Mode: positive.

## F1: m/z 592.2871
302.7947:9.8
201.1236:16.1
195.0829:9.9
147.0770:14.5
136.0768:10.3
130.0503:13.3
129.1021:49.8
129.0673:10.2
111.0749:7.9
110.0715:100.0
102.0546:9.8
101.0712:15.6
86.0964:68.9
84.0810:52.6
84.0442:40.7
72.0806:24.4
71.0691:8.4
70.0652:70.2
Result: By mass alone: 147.0770 C5H11N2O3+, 130.0503 C5H8NO3+, 129.1021 C6H13N2O+, 110.0715 C5H8N3+, 102.0546 C4H8NO2+, 101.0712 C4H9N2O+, 86.0964 C5H12N+, 84.0810 C5H10N+, 84.0442 C4H6NO+, 72.0806 C4H10N+, 70.0652 C4H8N+. Formula candidates: C29H42N3O10+ 0.25. The spectrum may be mixed. RT = 5.3 min Energy setting: 32.

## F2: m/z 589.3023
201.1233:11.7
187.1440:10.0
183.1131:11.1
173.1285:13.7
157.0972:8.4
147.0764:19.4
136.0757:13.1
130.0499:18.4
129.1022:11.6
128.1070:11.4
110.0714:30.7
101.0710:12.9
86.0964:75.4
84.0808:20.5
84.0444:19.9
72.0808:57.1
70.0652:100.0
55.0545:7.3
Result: Best ion formula, uncertain: C33H41N4O6+. The call may need more than this one scan. The spectrum may be mixed. RT = 5.3 min Energy setting: 32.
Possible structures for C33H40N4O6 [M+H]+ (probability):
- C=CC1=C(C)C(=O)NC1Cc1[nH]c(Cc2[nH]c3c(c2C)C(=O)CC3=C2NC(C(=O)O)C(C)C2CCC(=O)O)c(CC)c1C: 0.24
- C=CC1=C(C)C(=O)NC1Cc1[nH]c(Cc2[nH]c3c(c2C)C(=O)CC3=C2NC(CC(=O)O)C(C)C2CC(=O)O)c(CC)c1C: 0.06
- CC=C1C(Cc2[nH]c(Cc3[nH]c(CC4=NC(=O)C(CC)=C4C)c(C)c3CCC(=O)O)c(CCC(=O)O)c2C)=NC(=O)C1C: 0.04
- other: 0.66
Peak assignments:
- 55.0545 C4H7+
- 70.0652 C4H8N+
- 72.0808 C4H10N+
- 84.0444 C4H6NO+
- 84.0808 C5H10N+
- 86.0964 C5H12N+
- 101.0710 C4H9N2O+
- 110.0714 C5H8N3+
- 128.1070 C7H14NO+
- 129.1022 C6H13N2O+
- 130.0499 C5H8NO3+
- 136.0757 C8H10NO+
- 147.0764 C5H11N2O3+
- 157.0972 C7H13N2O2+
- 173.1285 C8H17N2O2+
- 183.1131 C9H15N2O2+
- 187.1440 C9H19N2O2+
- 201.1233 C9H17N2O3+

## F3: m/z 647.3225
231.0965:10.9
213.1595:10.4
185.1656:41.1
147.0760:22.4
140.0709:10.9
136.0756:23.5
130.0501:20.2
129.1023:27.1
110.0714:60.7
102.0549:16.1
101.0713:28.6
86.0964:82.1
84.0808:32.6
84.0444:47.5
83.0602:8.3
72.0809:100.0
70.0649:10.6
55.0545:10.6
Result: By mass alone: 147.0760 C5H11N2O3+, 140.0709 C7H10NO2+, 136.0756 C8H10NO+, 130.0501 C5H8NO3+, 129.1023 C6H13N2O+, 110.0714 C5H8N3+, 102.0549 C4H8NO2+, 101.0713 C4H9N2O+, 86.0964 C5H12N+, 84.0808 C5H10N+, 84.0444 C4H6NO+, 83.0602 C4H7N2+, 72.0809 C4H10N+, 70.0649 C4H8N+, 55.0545 C4H7+. Formula candidates: C39H43N4O5+ 0.12. The spectrum may be mixed. RT = 5.3 min Energy setting: 32.

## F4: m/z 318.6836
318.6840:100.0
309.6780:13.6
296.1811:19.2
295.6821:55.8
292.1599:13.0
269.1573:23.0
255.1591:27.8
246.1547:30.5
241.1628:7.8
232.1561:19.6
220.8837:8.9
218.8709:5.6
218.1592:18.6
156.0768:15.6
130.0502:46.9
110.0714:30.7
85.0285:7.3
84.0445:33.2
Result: By mass alone: 110.0714 C5H8N3+, 85.0285 C4H5O2+, 84.0445 C4H6NO+. RT = 5.3 min Energy setting: 32.

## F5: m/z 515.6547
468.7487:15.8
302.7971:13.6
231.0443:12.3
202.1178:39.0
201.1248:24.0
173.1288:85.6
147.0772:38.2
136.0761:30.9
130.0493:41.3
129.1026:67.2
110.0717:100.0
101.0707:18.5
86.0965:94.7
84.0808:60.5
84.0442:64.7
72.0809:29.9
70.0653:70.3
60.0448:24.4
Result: By mass alone: 173.1288 C8H17N2O2+, 136.0761 C8H10NO+, 129.1026 C6H13N2O+, 110.0717 C5H8N3+, 101.0707 C4H9N2O+, 86.0965 C5H12N+, 84.0808 C5H10N+, 84.0442 C4H6NO+, 72.0809 C4H10N+, 70.0653 C4H8N+, 60.0448 C2H6NO+. The spectrum may be mixed. RT = 5.3 min Energy setting: 32.

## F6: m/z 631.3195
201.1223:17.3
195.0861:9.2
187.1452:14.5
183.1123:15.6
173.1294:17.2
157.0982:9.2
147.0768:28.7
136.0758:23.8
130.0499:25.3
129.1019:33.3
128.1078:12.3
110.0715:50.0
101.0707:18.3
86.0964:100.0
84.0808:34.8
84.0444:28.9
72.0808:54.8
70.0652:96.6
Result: By mass alone: 147.0768 C5H11N2O3+, 136.0758 C8H10NO+, 130.0499 C5H8NO3+, 129.1019 C6H13N2O+, 110.0715 C5H8N3+, 101.0707 C4H9N2O+, 86.0964 C5H12N+, 84.0808 C5H10N+, 84.0444 C4H6NO+, 72.0808 C4H10N+, 70.0652 C4H8N+. The spectrum may be mixed. RT = 5.3 min Energy setting: 32.

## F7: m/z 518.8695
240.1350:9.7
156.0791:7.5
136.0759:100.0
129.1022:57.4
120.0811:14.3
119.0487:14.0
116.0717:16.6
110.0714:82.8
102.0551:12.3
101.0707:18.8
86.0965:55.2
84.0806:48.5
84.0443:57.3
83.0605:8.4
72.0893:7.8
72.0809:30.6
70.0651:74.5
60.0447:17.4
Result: By mass alone: 136.0759 C8H10NO+, 129.1022 C6H13N2O+, 120.0811 C8H10N+, 110.0714 C5H8N3+, 102.0551 C4H8NO2+, 101.0707 C4H9N2O+, 86.0965 C5H12N+, 84.0806 C5H10N+, 84.0443 C4H6NO+, 83.0605 C4H7N2+, 72.0809 C4H10N+, 70.0651 C4H8N+, 60.0447 C2H6NO+. The spectrum may be mixed. RT = 5.3 min Energy setting: 32.

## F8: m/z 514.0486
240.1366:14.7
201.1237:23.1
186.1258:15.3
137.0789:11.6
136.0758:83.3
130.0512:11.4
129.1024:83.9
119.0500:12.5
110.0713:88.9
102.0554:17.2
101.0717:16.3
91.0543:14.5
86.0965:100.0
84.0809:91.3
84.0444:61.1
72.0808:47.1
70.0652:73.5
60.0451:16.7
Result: By mass alone: 136.0758 C8H10NO+, 129.1024 C6H13N2O+, 110.0713 C5H8N3+, 102.0554 C4H8NO2+, 91.0543 C7H7+, 86.0965 C5H12N+, 84.0809 C5H10N+, 84.0444 C4H6NO+, 72.0808 C4H10N+, 70.0652 C4H8N+. The spectrum may be mixed. RT = 5.3 min Energy setting: 32.

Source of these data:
Mass spectrometer: Thermo Q Exactive HF-X Orbitrap
Preparation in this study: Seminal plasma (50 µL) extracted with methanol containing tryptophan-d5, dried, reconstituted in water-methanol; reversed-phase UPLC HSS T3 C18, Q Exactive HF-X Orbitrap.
Sample metadata: run type: pooled QC; chromatography: Reversed phase; Acquity UPLC HSS T3 C18 (100 x 2.1mm, 1.8um); material: Seminal plasma
Study: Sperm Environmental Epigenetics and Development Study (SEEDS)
